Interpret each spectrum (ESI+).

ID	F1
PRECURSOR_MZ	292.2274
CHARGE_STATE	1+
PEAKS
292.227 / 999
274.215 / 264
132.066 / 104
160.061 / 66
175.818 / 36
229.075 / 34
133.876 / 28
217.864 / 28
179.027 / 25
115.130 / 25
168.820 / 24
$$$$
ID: The ion is C18H30NO2+. This scan alone may not settle the call. Elutes at 3.9 min.

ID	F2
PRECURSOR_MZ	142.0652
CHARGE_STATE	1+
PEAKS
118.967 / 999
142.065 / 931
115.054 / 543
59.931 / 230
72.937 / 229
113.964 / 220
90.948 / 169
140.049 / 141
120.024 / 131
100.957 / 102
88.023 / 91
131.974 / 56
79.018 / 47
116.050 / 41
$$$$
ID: The ion is C10H8N+. This scan alone may not settle the call. Much of the strong signal is not assigned to this ion. Elutes at 5.1 min.

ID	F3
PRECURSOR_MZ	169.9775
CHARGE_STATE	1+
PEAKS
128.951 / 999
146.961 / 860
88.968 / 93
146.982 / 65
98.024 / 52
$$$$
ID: Likely inorganic or metal-containing ion. (p = 0.80). Elutes at 4.7 min.

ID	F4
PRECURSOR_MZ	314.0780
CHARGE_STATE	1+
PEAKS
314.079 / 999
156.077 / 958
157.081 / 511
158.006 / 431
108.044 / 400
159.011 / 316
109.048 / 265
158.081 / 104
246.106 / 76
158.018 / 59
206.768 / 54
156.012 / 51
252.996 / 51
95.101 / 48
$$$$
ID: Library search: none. Formula: undetermined. Low-mass fragments fit 158.081 C7H12NO3+, 156.077 C6H10N3O2+, 108.044 C6H6NO+. Elutes at 3.7 min.

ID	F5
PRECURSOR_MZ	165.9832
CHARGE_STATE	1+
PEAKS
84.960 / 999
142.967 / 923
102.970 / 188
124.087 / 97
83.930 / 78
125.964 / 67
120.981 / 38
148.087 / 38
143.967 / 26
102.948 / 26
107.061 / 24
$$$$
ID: Likely inorganic or metal-containing ion. (p = 0.80). Elutes at 4.8 min.

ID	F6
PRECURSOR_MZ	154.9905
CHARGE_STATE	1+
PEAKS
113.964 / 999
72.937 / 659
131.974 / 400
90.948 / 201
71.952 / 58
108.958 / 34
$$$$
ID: Likely inorganic or metal-containing ion. (p = 0.80). Elutes at 4.3 min.

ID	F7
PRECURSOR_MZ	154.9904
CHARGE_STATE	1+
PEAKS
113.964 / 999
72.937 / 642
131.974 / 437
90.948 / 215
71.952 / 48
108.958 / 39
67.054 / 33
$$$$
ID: Likely inorganic or metal-containing ion. (p = 0.80). Elutes at 3.8 min.

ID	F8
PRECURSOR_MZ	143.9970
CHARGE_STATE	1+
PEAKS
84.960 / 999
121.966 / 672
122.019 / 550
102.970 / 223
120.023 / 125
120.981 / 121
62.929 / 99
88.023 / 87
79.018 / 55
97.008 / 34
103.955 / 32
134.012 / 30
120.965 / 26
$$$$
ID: Likely inorganic or metal-containing ion. (p = 0.80). Elutes at 4.8 min.

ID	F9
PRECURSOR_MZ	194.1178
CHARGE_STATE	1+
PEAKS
194.118 / 999 [precursor]
135.044 / 560 [C8H7O2+ loss of C3H9N]
58.066 / 156 [C3H8N+ loss of C8H8O2]
71.952 / 70
107.049 / 21
111.969 / 13
112.978 / 12
139.892 / 12
$$$$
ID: Tentatively (4-carboxyphenyl)methyl-trimethylazanium, C[N+](C)(C)Cc1ccc(C(=O)O)cc1 (C11H16NO2, [M]+). (p = 0.58). Elutes at 4.2 min.
Structure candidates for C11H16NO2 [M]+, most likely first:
  (4-carboxyphenyl)methyl-trimethylazanium, C[N+](C)(C)Cc1ccc(C(=O)O)cc1 (58%)
  (3-carboxyphenyl)methyl-trimethylazanium, C[N+](C)(C)Cc1cccc(C(=O)O)c1 (6%)
  something else (36%)

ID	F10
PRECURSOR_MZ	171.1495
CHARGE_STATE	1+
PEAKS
171.149 / 999 [precursor]
89.071 / 917 [C3H9N2O+ loss of C6H10]
148.978 / 811
72.045 / 600 [C3H6NO+ loss of C6H13N]
130.967 / 337
88.953 / 120
83.086 / 119 [C6H11+ loss of C3H8N2O]
125.961 / 111
107.951 / 108
89.940 / 71
55.055 / 65 [C4H7+ loss of C5H12N2O]
167.793 / 62
128.951 / 59
$$$$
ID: Tentatively 3-Cyclohexyl-1,1-dimethylurea, CN(C)C(=O)NC1CCCCC1 (C9H18N2O, [M+H]+). (p = 0.59). Elutes at 3.9 min.
Structure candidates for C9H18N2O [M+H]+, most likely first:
  3-Cyclohexyl-1,1-dimethylurea, CN(C)C(=O)NC1CCCCC1 (59%)
  something else (41%)

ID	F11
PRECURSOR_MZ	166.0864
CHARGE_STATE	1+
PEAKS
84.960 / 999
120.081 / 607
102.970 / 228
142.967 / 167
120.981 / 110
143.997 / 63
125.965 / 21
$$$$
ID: The ion is C9H12NO2+. Much of the strong signal is not assigned to this ion. Elutes at 3.7 min.

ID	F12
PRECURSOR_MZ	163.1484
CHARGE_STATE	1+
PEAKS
163.148 / 999 [precursor]
113.964 / 849
107.085 / 575 [C8H11+ loss of C4H8]
121.101 / 480 [C9H13+ loss of C3H6]
131.974 / 335
93.070 / 260 [C7H9+ loss of C5H10]
95.086 / 254 [C7H11+ loss of C5H8]
81.070 / 251 [C6H9+ loss of C6H10]
140.030 / 114
72.937 / 106
79.054 / 102 [C6H7+ loss of C6H12]
135.117 / 79 [C10H15+ loss of C2H4]
140.973 / 75
69.070 / 69 [C5H9+ loss of C7H10]
$$$$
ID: The ion is C12H19+. (p = 0.99). Elutes at 4.9 min.

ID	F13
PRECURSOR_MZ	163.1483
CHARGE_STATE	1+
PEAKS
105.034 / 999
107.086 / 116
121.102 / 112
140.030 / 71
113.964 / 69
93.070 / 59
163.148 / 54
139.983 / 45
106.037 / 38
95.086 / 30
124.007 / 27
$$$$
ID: Ion formula probably C12H19+. May be an in-source fragment. Much of the strong signal is not assigned to this ion. Elutes at 4.3 min.

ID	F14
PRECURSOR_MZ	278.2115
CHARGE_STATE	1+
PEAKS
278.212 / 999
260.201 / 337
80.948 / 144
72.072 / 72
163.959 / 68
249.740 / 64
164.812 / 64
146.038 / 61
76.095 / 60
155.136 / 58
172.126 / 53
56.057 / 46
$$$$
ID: Ion C17H28NO2+, likely [M+H]+ of C17H27NO2; structure open. Elutes at 3.8 min.

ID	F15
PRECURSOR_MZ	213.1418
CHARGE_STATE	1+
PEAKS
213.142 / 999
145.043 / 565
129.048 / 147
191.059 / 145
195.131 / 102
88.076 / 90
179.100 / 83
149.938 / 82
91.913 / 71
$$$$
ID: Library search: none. Formula: undetermined. Neutral losses: H2O to 195.131. Elutes at 3.6 min.

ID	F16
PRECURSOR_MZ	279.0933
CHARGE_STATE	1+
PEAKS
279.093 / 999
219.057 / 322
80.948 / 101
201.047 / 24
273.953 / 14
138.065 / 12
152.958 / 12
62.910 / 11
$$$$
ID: Ion formula probably C18H16OP+. Elutes at 4.7 min.

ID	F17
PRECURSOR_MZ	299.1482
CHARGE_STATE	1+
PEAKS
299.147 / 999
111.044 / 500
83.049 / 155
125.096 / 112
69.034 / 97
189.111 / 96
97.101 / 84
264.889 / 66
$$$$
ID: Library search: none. Tentative formulas, best first: C15H23O6+ 0.23. Low-mass fragments fit 125.096 C8H13O+, 111.044 C6H7O2+, 97.101 C7H13+, 83.049 C5H7O+, 69.034 C4H5O+. Elutes at 3.9 min.

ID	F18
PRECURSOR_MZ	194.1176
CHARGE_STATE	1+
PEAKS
194.117 / 999 [precursor]
135.044 / 651 [C8H7O2+ loss of C3H9N]
58.066 / 188 [C3H8N+ loss of C8H8O2]
107.048 / 22
91.912 / 19
71.952 / 19
173.219 / 14
$$$$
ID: Tentatively (4-carboxyphenyl)methyl-trimethylazanium, C[N+](C)(C)Cc1ccc(C(=O)O)cc1 (C11H16NO2, [M]+). (p = 0.58). Elutes at 3.7 min.
Structure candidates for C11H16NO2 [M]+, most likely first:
  (4-carboxyphenyl)methyl-trimethylazanium, C[N+](C)(C)Cc1ccc(C(=O)O)cc1 (58%)
  (3-carboxyphenyl)methyl-trimethylazanium, C[N+](C)(C)Cc1cccc(C(=O)O)c1 (6%)
  something else (36%)

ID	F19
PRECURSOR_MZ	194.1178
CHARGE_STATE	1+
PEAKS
194.118 / 999 [precursor]
135.044 / 607 [C8H7O2+ loss of C3H9N]
58.066 / 193 [C3H8N+ loss of C8H8O2]
71.952 / 91
130.989 / 52
112.978 / 47
111.968 / 21
107.049 / 20
136.048 / 15
$$$$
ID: Ion C11H16NO2+, likely [M]+ of C11H16NO2; structure open. (p = 0.81). Elutes at 4.7 min.
Structure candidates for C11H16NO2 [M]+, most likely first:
  (4-carboxyphenyl)methyl-trimethylazanium, C[N+](C)(C)Cc1ccc(C(=O)O)cc1 (48%)
  (3-carboxyphenyl)methyl-trimethylazanium, C[N+](C)(C)Cc1cccc(C(=O)O)c1 (3%)
  something else (49%)

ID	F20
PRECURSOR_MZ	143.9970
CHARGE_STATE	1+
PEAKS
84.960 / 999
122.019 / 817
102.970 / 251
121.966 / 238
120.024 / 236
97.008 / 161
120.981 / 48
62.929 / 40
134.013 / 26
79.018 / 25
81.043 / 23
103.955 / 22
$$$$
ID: Likely inorganic or metal-containing ion. This scan alone may not settle the call. (p = 0.78). Elutes at 3.8 min.

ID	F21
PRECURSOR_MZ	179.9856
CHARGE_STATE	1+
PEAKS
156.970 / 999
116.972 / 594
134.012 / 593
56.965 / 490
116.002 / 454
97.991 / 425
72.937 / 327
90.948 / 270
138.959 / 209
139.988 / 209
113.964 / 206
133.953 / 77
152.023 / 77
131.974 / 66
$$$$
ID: Likely inorganic or metal-containing ion. (p = 0.80). Elutes at 5.2 min.

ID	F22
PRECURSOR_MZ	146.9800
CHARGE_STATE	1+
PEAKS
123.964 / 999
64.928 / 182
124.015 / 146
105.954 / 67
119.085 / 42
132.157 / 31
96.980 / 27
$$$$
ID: Likely inorganic or metal-containing ion. (p = 0.80). Elutes at 4.9 min.

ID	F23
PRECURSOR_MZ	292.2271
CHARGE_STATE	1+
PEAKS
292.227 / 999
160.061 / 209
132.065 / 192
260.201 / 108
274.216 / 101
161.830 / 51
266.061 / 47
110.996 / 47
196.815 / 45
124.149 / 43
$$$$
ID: Ion formula probably C18H30NO2+. This scan alone may not settle the call. Elutes at 4.5 min.

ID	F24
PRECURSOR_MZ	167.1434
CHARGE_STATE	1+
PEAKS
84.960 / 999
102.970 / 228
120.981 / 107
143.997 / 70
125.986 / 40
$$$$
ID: Ion formula probably C11H19O+. This scan alone may not settle the call. Much of the strong signal is not assigned to this ion. Elutes at 4.2 min.

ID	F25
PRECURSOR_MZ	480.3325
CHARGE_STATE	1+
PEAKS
480.331 / 999 [precursor]
316.264 / 737 [C21H34NO+ loss of C6H12O5]
223.089 / 78
263.091 / 72 [C14H15O5+]
266.030 / 63
145.980 / 63
466.891 / 61
$$$$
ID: Ion formula probably C27H46NO6+. (p = 0.54). Elutes at 4.8 min.

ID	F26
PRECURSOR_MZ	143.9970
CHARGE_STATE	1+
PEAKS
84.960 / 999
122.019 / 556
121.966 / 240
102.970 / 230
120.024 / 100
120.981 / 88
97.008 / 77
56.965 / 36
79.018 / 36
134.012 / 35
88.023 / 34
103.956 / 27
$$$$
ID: Likely inorganic or metal-containing ion. This scan alone may not settle the call. (p = 0.78). Elutes at 4.3 min.

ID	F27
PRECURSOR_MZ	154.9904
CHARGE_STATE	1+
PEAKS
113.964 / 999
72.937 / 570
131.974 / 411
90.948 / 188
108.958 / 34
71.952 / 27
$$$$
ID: Likely inorganic or metal-containing ion. (p = 0.80). Elutes at 4.8 min.

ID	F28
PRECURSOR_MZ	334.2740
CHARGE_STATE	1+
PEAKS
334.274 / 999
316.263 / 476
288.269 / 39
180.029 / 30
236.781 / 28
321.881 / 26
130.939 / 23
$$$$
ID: The ion is C21H36NO2+. Elutes at 5.1 min.

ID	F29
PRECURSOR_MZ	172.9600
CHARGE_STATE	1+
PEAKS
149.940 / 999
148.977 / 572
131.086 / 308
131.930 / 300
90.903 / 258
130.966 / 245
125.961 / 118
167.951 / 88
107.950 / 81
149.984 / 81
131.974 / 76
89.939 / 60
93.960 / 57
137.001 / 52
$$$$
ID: Likely inorganic or metal-containing ion. (p = 0.80). Elutes at 4.9 min.

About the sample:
Organism: Mus musculus
MS platform: Q Exactive
Study design: Male C57BL/6N mice were immunized with heat-killed Mycobacterium vaccae or vehicle, then exposed to normal light:dark cycles or chronic disruption of rhythms, followed by acute social defeat or home cage control. Plasma metabolome was profiled by LC-MS/MS on day 64.
Social defeat: no (home cage control)
Treatment: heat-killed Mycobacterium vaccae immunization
Material: blood plasma
Method: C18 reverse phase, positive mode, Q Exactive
Time: day 64
Strain: C57BL/6N
Latitude and longitude as deposited: 40.10 N, 107.25 W
Setting: normal light:dark cycle
Title: ONR Primary - plasma
MassIVE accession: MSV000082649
